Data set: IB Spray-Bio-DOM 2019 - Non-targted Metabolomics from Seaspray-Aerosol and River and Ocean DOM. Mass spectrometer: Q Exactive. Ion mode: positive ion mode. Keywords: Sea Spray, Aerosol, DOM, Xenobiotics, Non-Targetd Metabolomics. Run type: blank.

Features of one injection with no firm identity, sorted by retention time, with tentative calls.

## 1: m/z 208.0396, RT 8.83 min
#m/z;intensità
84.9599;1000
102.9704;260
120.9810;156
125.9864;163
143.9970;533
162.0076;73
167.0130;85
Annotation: Likely calcium adduct ion: CaC7H10N3O2+.

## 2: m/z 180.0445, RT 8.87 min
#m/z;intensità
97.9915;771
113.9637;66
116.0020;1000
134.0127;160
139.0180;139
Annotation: Likely calcium adduct ion: CaC6H10N3O+.

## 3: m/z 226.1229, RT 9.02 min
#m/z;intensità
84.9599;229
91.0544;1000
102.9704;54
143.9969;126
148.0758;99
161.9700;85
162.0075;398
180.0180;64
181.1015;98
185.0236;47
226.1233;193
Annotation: Tentative composition C15H16NO+.
Annotated peaks: 226.1233: C15H16NO+ precursor; 181.1015: C14H13+ (loss of CH3NO); 148.0758: C9H10NO+ (loss of C6H6); 91.0544: C7H7+

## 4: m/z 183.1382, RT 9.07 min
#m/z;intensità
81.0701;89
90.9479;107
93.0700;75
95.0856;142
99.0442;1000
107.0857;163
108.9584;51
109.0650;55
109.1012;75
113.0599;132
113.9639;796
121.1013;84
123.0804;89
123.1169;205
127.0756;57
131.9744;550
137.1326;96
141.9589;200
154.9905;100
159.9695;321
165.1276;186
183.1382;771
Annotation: Ion C11H19O2+, likely [M+H]+ of C11H18O2; structure open.

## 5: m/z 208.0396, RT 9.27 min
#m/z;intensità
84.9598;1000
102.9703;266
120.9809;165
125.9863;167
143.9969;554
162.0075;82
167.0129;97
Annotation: Likely calcium adduct ion: CaC7H10N3O2+.

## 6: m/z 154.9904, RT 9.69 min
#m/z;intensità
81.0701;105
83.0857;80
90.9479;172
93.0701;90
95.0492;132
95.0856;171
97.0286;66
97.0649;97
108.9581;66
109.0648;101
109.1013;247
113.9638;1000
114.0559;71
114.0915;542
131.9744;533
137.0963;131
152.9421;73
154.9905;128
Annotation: Likely iron adduct ion: FeC4H7N2O+.

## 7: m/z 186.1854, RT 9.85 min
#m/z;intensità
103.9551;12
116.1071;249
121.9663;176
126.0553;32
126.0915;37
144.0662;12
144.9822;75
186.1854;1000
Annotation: Ion C11H24NO+, likely [M+H]+ of C11H23NO; structure open.

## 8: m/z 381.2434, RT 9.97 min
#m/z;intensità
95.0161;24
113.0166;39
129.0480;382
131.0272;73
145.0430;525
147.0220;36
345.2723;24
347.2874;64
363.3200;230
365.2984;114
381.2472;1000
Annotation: Tentative composition C25H33O3+. This scan alone may not settle the call.
